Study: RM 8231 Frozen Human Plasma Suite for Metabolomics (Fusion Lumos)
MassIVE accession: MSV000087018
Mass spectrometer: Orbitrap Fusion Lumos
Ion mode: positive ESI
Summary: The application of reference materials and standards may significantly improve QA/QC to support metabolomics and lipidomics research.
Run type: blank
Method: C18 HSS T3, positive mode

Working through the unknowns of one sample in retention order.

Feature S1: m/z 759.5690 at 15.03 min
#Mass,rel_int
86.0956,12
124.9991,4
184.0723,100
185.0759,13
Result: A weak lead: PC 34:2, C42H80NO8P, [M+H]+. The selected precursor is its M+1 isotope peak. Estimated probability 0.50.

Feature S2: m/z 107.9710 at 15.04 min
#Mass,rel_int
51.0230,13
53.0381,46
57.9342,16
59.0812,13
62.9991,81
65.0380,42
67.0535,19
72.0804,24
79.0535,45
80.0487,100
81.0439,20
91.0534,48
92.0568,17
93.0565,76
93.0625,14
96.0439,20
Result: Unassigned.

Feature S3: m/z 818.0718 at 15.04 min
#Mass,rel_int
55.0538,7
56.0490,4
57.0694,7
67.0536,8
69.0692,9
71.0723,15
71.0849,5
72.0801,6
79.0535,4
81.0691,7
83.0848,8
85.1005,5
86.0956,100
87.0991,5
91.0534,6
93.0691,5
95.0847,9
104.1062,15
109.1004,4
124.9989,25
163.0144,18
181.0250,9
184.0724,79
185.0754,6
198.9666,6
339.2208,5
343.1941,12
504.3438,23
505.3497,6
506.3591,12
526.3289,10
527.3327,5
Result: Small ions: 104.1062 C5H14NO+, 95.0847 C7H11+, 91.0534 C7H7+, 86.0956 C5H12N+, 83.0848 C6H11+, 81.0691 C6H9+, 72.0801 C4H10N+, 69.0692 C5H9+, 67.0536 C5H7+, 57.0694 C4H9+, 55.0538 C4H7+.

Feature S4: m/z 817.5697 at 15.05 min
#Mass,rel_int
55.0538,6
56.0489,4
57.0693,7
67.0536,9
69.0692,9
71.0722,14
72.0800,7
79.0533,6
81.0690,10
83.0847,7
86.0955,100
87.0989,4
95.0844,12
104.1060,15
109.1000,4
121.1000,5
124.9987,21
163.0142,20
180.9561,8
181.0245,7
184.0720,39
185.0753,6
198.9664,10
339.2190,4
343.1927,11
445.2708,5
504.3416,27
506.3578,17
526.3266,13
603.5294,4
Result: Small ions: 104.1060 C5H14NO+, 95.0844 C7H11+, 86.0955 C5H12N+, 83.0847 C6H11+, 81.0690 C6H9+, 79.0533 C6H7+, 72.0800 C4H10N+, 69.0692 C5H9+, 67.0536 C5H7+, 57.0693 C4H9+, 55.0538 C4H7+.

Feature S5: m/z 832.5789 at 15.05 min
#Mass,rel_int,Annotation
57.0694,9,C4H9+
67.0536,6,C5H7+
71.0723,8,
71.0849,7,C5H11+
79.0535,4,C6H7+
81.0691,6,C6H9+
85.1004,5,C6H13+
86.0956,57,C5H12N+
91.0534,6,C7H7+
95.0847,8,C7H11+
105.0689,4,C8H9+
119.0846,5,C9H11+
146.9807,100,C2H5NaO4P+
341.3034,10,C21H41O3+
627.5316,5,C41H71O4+
649.5130,49,
773.5042,7,C43H75NaO8P+ (C3H9N lost)
Result: C46H84NNaO8P+; most likely C46H84NO8P as [M+Na]+. No structure assigned. Class: Glycerophospholipids. Estimated probability 0.85.

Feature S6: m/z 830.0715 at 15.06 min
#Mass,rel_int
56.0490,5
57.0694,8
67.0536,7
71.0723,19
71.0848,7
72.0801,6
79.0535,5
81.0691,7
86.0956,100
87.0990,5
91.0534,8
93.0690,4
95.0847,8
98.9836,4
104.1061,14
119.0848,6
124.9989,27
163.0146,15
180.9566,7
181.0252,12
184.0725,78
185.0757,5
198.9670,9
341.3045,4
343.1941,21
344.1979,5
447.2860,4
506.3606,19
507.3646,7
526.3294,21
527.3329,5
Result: Small ions: 119.0848 C9H11+, 104.1061 C5H14NO+, 95.0847 C7H11+, 91.0534 C7H7+, 86.0956 C5H12N+, 81.0691 C6H9+, 79.0535 C6H7+, 72.0801 C4H10N+, 71.0848 C5H11+, 67.0536 C5H7+, 57.0694 C4H9+.

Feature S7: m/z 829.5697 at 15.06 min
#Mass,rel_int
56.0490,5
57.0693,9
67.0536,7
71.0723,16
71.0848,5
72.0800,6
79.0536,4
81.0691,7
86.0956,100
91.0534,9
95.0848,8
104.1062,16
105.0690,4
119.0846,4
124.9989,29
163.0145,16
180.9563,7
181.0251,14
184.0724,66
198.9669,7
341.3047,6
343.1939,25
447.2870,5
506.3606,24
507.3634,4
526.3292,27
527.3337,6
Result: Small ions: 104.1062 C5H14NO+, 95.0848 C7H11+, 91.0534 C7H7+, 86.0956 C5H12N+, 81.0691 C6H9+, 72.0800 C4H10N+, 67.0536 C5H7+, 57.0693 C4H9+. Possible markers: 104.1062 (choline).

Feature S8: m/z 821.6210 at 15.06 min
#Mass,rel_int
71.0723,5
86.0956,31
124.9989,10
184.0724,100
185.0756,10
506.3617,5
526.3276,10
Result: Probably PC O-40:6, C48H86NO7P, as [M+H]+. The selected precursor is its M+1 isotope peak. Estimated probability 0.70.
